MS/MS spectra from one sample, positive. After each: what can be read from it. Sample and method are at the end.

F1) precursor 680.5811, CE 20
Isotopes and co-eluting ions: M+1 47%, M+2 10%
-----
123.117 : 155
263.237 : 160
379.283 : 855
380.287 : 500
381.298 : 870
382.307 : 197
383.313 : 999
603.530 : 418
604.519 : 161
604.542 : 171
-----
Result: Tentative composition C41H78NO6+. A better scan would help confirm this. Estimated probability 0.85. RT 6.2 min.
Fragment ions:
123.117 = C9H15+
263.237 = C18H31O+
379.283 = C23H39O4+
381.298 = C23H41O4+
604.542 = C39H72O4+•

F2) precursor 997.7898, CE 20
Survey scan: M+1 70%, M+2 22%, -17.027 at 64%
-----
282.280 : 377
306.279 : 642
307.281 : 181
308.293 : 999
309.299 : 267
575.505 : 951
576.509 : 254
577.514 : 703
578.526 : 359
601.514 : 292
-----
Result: Tentatively CCCC=CCC=CCCCCCCCC(=O)OC(COC(=O)CCCCCCCCCCCCCCCCC)COP(=O)(O)OCCNC(=O)CCCCCCCCCC=CCCCCCC or a related isomer (C57H106NO9P, [M+NH4]+). Another ion of the same compound would help confirm this. Estimated probability 0.51. RT 6.2 min.
Fragment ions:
282.280 = C18H36NO+
306.279 = C20H36NO+
308.293 = C20H38NO+
578.526 = C33H73NO4P+

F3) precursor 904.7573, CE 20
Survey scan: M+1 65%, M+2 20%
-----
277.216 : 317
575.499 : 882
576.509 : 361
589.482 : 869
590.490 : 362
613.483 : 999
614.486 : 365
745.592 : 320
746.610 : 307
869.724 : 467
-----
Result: The ion is C55H102NO8+. Class: Glycerolipids. Estimated probability 0.99. RT 6.2 min.
Fragment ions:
277.216 = C18H29O2+
576.509 = C37H68O4+•
589.482 = C37H65O5+
590.490 = C37H66O5+•
746.610 = C46H82O7+•
869.724 = C55H97O7+ loss of H2O + NH3

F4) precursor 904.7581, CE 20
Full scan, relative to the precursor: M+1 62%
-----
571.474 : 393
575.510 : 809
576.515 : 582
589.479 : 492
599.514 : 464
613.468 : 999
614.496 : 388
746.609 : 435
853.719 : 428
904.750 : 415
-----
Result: The ion is C55H102NO8+. Class: Glycerolipids. A better scan would help confirm this. Estimated probability 0.97. RT 6.2 min.
Fragment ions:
571.474 = C37H63O4+
613.468 = C35H65O8+
614.496 = C35H68NO7+
746.609 = C46H82O7+•
853.719 = C54H95NO6+•
904.750 = C55H102NO8+ precursor

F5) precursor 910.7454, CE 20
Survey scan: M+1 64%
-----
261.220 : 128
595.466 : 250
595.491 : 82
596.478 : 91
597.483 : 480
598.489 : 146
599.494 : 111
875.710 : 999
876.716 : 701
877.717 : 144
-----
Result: Tentative composition C57H100NO7+. RT 6.3 min.
Fragment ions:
261.220 = C18H29O+
595.491 = C36H67O6+
599.494 = C38H65NO4+•
875.710 = C57H95O6+ loss of H2O + NH3
876.716 = C57H96O6+•

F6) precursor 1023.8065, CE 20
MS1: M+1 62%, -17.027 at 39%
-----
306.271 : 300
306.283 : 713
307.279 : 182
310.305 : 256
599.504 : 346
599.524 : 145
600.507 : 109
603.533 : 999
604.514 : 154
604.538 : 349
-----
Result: Tentative composition C59H112N2O9P+. Estimated probability 0.60. RT 6.3 min.
Candidates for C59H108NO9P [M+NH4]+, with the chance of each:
CCCCCC=CCC=CCCCCCCCC(=O)NCCOP(=O)(O)OCC(COC(=O)CCCCCCCC=CCC=CCCCCC)OC(=O)CCCCCCCCCCCCCCCCC, p=8%
CCCCCC=CCC=CCCCCCCCC(=O)NCCOP(=O)(O)OCC(COC(=O)CCCCCCCCCCCCCCCCC)OC(=O)CCCCCCCC=CCC=CCCCCC, p=7%
other, p=85%

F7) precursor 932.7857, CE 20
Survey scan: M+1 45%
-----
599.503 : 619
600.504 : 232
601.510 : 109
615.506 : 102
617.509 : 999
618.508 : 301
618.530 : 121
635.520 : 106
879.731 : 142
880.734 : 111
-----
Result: The ion is C57H106NO8+. RT 6.3 min.

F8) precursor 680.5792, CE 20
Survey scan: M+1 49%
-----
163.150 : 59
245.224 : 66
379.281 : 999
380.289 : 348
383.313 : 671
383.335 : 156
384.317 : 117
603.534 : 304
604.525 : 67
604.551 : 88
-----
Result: Tentative composition C41H78NO6+. A better scan would help confirm this. RT 6.2 min.

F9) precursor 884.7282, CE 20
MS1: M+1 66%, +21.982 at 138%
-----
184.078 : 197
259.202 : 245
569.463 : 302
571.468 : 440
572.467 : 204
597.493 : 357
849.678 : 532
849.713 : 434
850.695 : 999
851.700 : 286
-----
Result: Tentative composition C55H98NO7+. A better scan would help confirm this. Estimated probability 0.75. RT 6.3 min.
Fragment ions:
572.467 = C36H62NO4+
850.695 = C54H92NO6+ loss of CH6O

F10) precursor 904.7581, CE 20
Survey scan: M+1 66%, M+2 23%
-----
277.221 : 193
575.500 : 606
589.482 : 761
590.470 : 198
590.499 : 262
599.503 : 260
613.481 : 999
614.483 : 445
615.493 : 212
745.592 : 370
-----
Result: Tentative composition C55H102NO8+. RT 6.2 min.

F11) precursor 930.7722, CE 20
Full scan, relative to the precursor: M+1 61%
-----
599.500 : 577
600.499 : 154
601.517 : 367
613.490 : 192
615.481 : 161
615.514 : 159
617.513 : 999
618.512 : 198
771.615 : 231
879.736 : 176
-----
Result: Tentative composition C57H104NO8+. Estimated probability 0.62. RT 6.3 min.
Fragment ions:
600.499 = C38H66NO4+
601.517 = C39H69O4+
615.481 = C35H67O8+
617.513 = C39H69O5+
618.512 = C38H68NO5+
771.615 = C48H83O7+
879.736 = C56H97NO6+•

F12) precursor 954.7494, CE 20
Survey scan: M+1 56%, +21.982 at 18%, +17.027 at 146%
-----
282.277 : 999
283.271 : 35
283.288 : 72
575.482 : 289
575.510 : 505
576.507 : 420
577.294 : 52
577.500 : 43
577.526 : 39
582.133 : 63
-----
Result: Tentative composition C55H105NO9P+. A better scan would help confirm this. RT 6.2 min.

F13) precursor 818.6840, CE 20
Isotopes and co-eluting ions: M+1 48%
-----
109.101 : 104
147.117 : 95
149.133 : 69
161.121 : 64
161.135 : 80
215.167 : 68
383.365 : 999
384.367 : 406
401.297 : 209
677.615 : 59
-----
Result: The ion is C50H92NO7+. A better scan would help confirm this. RT 6.3 min.

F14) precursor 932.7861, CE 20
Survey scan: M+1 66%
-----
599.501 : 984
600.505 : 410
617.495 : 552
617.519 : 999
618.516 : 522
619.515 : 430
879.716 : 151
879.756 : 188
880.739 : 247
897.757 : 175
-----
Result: Tentative composition C57H106NO8+. Estimated probability 0.59. RT 6.3 min.
Fragment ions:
599.501 = C39H67O4+
617.495 = C35H69O8+
619.515 = C35H71O8+
879.756 = C53H101NO8+•
880.739 = C56H98NO6+ loss of CH8O2
897.757 = C57H101O7+ loss of H2O + NH3

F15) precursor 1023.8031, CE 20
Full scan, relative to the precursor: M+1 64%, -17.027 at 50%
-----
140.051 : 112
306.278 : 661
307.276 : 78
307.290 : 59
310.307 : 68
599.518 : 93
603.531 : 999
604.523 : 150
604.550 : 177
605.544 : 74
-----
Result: Tentative composition C59H112N2O9P+. A better scan would help confirm this. Estimated probability 0.75. RT 6.4 min.
Fragment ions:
306.278 = C20H36NO+
603.531 = C34H71N2O6+
604.550 = C35H74NO6+

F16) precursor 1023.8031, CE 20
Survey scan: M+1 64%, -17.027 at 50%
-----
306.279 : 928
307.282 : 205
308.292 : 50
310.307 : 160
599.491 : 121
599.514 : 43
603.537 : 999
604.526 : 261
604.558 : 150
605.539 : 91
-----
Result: Tentative composition C59H112N2O9P+. A better scan would help confirm this. Estimated probability 0.75. RT 6.3 min.
Fragment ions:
306.279 = C20H36NO+

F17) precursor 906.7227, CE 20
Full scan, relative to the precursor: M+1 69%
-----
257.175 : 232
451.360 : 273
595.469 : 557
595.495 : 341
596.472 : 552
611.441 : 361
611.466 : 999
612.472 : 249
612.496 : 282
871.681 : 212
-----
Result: Not annotated. RT 6.3 min.

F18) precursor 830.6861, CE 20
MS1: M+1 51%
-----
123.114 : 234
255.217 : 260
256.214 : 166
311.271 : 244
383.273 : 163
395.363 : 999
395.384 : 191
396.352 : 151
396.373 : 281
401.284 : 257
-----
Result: The ion is C51H92NO7+. Some main peaks are unassigned, so the spectrum may be mixed. RT 6.3 min.

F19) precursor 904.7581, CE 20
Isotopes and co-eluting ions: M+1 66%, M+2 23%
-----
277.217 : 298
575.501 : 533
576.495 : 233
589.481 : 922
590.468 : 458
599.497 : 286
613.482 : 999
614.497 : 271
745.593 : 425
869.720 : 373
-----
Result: Tentative composition C55H102NO8+. Estimated probability 0.65. RT 6.2 min.
Fragment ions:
277.217 = C18H29O2+
575.501 = C37H67O4+
589.481 = C37H65O5+
614.497 = C35H68NO7+
869.720 = C55H97O7+ loss of H2O + NH3

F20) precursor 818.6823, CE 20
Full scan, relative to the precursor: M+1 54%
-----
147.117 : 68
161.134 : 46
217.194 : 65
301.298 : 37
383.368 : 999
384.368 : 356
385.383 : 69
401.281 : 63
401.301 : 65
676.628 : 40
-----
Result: Tentatively CCCCCCCCCCCCCCCC(=O)OCC1OC(OC2CCC3(C)C(=CCC4C3CCC3(C)C(C(C)CCC(C)C(C)C)CCC43)C2)C(O)C(O)C1O or a related isomer (C50H88O7, [M+NH4]+). Class: Steroids and steroid derivatives. A better scan would help confirm this. Estimated probability 0.51. RT 6.3 min.
Candidates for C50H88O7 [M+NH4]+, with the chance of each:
CCCCCCCCCCCCCCCC(=O)OCC1OC(OC2CCC3(C)C(=CCC4C3CCC3(C)C(C(C)CCC(C)C(C)C)CCC43)C2)C(O)C(O)C1O, p=51%
CCCCCCCCCCCCCCCC(=O)OCC1OC(OC2CCC3C(=CCC4C3CCC3(C)C(C(C)CCC(CC)C(C)C)CCC43)C2)C(O)C(O)C1O (in silico), p=5%
other, p=44%
Fragment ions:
147.117 = C11H15+
383.368 = C28H47+
385.383 = C28H49+

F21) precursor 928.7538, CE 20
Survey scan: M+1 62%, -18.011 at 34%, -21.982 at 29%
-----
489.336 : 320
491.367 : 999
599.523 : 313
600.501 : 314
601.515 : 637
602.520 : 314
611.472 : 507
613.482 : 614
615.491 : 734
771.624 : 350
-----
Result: The ion is C57H102NO8+. Class: Glycerolipids. A better scan would help confirm this. Estimated probability 0.95. RT 6.2 min.
Fragment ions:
489.336 = C33H45O3+
491.367 = C37H47+
599.523 = C36H71O6+
600.501 = C38H66NO4+
601.515 = C39H69O4+
611.472 = C35H65NO7+•
613.482 = C39H65O5+

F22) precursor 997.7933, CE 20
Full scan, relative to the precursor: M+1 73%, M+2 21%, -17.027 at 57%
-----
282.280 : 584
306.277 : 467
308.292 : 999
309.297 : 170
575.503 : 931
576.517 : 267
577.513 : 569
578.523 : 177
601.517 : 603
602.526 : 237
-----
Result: Tentative composition C57H110N2O9P+. Another ion of the same compound would help confirm this. Estimated probability 0.85. RT 6.2 min.
Fragment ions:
282.280 = C18H36NO+
576.517 = C33H70NO6+
602.526 = C35H73NO4P+

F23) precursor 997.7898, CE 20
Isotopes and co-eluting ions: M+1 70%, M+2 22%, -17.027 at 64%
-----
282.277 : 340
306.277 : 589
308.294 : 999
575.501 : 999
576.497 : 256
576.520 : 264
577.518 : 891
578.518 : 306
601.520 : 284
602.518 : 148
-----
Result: Tentatively CCCC=CCC=CCCCCCCCC(=O)OC(COC(=O)CCCCCCCCCCCCCCCCC)COP(=O)(O)OCCNC(=O)CCCCCCCCCC=CCCCCCC or a related isomer (C57H106NO9P, [M+NH4]+). Another ion of the same compound would help confirm this. Estimated probability 0.51. RT 6.2 min.
Fragment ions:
282.277 = C18H36NO+
306.277 = C20H36NO+
308.294 = C20H38NO+
576.497 = C36H66NO4+
576.520 = C33H70NO6+

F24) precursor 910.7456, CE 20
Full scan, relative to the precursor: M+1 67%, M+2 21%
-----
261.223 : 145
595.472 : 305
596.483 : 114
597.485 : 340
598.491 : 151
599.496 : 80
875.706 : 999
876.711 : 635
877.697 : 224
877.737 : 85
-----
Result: The ion is C57H100NO7+. Class: Glycerolipids. Estimated probability 0.99. RT 6.4 min.
Fragment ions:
261.223 = C18H29O+
595.472 = C39H63O4+
596.483 = C39H64O4+•
597.485 = C39H65O4+
876.711 = C56H94NO6+ loss of CH6O

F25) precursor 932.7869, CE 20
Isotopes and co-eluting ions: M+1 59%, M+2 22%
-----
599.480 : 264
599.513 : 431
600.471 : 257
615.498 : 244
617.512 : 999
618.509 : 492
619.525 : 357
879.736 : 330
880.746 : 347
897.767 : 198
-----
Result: Tentative composition C57H106NO8+. A better scan would help confirm this. Estimated probability 0.75. RT 6.4 min.
Fragment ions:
615.498 = C39H67O5+
617.512 = C39H69O5+
618.509 = C38H68NO5+
880.746 = C57H100O6+•

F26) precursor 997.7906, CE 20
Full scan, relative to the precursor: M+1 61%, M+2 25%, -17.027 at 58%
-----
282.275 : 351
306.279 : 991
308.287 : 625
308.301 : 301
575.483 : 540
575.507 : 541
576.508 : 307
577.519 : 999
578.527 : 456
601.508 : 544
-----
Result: Tentative composition C57H110N2O9P+. Estimated probability 0.54. RT 6.3 min.
Fragment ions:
306.279 = C20H36NO+
578.527 = C33H73NO4P+

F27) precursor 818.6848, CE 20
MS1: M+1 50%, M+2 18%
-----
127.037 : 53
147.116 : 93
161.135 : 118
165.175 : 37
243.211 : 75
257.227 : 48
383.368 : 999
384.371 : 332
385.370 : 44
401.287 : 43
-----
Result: Tentatively CCCCCCCCCCCCCCCC(=O)OCC1OC(OC2CCC3(C)C(=CCC4C3CCC3(C)C(C(C)CCC(C)C(C)C)CCC43)C2)C(O)C(O)C1O or a related isomer (C50H88O7, [M+NH4]+). A better scan would help confirm this. Estimated probability 0.51. RT 6.2 min.
Candidates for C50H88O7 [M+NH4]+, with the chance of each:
CCCCCCCCCCCCCCCC(=O)OCC1OC(OC2CCC3(C)C(=CCC4C3CCC3(C)C(C(C)CCC(C)C(C)C)CCC43)C2)C(O)C(O)C1O, p=51%
CCCCCCCCCCCCCCCC(=O)OCC1OC(OC2CCC3C(=CCC4C3CCC3(C)C(C(C)CCC(CC)C(C)C)CCC43)C2)C(O)C(O)C1O (in silico), p=5%
other, p=44%
Fragment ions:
147.116 = C11H15+
243.211 = C18H27+
257.227 = C19H29+
383.368 = C28H47+

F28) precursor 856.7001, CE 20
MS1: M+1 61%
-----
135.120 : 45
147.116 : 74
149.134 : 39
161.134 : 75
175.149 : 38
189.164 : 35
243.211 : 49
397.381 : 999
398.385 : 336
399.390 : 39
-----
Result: Tentatively CCCCCC=CCC=CCCCCCCCC(=O)OCC1OC(OC2CCC3(C)C(=CCC4C3CCC3(C)C(C(C)CCC(CC)C(C)C)CCC43)C2)C(O)C(O)C1O or a related isomer (C53H90O7, [M+NH4]+). Class: Steroids and steroid derivatives. Estimated probability 0.63. RT 6.2 min.
Candidates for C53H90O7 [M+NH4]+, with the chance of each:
CCCCCC=CCC=CCCCCCCCC(=O)OCC1OC(OC2CCC3(C)C(=CCC4C3CCC3(C)C(C(C)CCC(CC)C(C)C)CCC43)C2)C(O)C(O)C1O, p=63%
CCCCCC=CCC=CCCCCCCCC(=O)OC1C(O)C(CO)OC(OC2CCC3(C)C(=CCC4C3CCC3(C)C(C(C)CCC(CC)C(C)C)CCC43)C2)C1O, p=9%
other, p=28%
Fragment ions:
147.116 = C11H15+
243.211 = C18H27+
397.381 = C29H49+

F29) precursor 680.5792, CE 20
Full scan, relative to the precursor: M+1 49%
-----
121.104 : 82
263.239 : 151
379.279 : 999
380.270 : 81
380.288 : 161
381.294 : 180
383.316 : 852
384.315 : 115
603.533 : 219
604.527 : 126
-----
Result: Tentative composition C41H78NO6+. A better scan would help confirm this. Some main peaks are unassigned, so the spectrum may be mixed. RT 6.2 min.

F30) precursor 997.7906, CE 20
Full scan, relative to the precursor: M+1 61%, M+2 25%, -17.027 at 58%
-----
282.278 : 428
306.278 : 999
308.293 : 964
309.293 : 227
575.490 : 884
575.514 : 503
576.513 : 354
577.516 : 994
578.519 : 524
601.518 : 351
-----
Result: Tentative composition C57H110N2O9P+. Estimated probability 0.54. RT 6.2 min.
Fragment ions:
282.278 = C18H36NO+
306.278 = C20H36NO+
308.293 = C20H38NO+
576.513 = C33H71NO4P+

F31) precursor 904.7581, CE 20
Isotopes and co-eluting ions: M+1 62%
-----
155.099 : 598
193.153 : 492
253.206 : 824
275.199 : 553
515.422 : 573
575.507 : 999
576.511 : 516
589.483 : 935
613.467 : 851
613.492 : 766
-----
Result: The ion is C55H102NO8+. Class: Glycerolipids. A better scan would help confirm this. Estimated probability 0.97. RT 6.2 min.
Fragment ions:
275.199 = C18H27O2+
575.507 = C37H67O4+
576.511 = C37H68O4+•
589.483 = C37H65O5+
613.467 = C35H65O8+

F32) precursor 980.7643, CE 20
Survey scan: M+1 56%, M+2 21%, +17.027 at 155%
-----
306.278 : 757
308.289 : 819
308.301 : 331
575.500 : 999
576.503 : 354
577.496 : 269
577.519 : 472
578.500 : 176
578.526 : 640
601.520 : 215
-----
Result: Tentatively CCCC=CCC=CCCCCCCCC(=O)OC(COC(=O)CCCCCCCCCCCCCCCCC)COP(=O)(O)OCCNC(=O)CCCCCCCCCC=CCCCCCC or a related isomer (C57H106NO9P, [M+H]+). Class: Glycerophospholipids. Estimated probability 0.52. RT 6.2 min.
Candidates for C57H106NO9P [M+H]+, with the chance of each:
CCCCCC=CCC=CCCCCCCCC(=O)NCCOP(=O)(O)OCC(COC(=O)CCCCCCCCCCCCCCC)OC(=O)CCCCCCCC=CCCCCCCCC, p=9%
CCCC=CCC=CCCCCCCCC(=O)OC(COC(=O)CCCCCCCCCCCCCCCCC)COP(=O)(O)OCCNC(=O)CCCCCCCCCC=CCCCCCC, p=6%
other, p=85%
Fragment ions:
306.278 = C20H36NO+
575.500 = C37H67O4+
577.496 = C33H70O5P+
577.519 = C37H69O4+
578.526 = C33H73NO4P+
601.520 = C39H69O4+

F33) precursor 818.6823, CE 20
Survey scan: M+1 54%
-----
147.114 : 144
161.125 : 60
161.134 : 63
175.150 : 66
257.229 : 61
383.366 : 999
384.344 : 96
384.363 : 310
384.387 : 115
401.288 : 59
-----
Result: The ion is C50H92NO7+. Class: Steroids and steroid derivatives. A better scan would help confirm this. Estimated probability 0.97. RT 6.3 min.
Fragment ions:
383.366 = C28H47+
384.363 = C27H46N+
401.288 = C22H41O6+

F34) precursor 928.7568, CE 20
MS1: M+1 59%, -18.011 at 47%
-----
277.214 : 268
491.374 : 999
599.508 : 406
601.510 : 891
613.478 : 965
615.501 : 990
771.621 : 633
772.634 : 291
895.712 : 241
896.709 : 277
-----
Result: Tentative composition C57H102NO8+. Estimated probability 0.66. RT 6.2 min.
Fragment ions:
491.374 = C30H51O5+
601.510 = C38H67NO4+•
615.501 = C39H67O5+
896.709 = C56H96O8+•

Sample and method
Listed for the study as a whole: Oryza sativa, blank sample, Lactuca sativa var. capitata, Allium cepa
Instrument: Waters Xevo G2 Q-Tof
This injection: organism: Glycine max; tissue: seed; cultivar: Tanbaguro
Study: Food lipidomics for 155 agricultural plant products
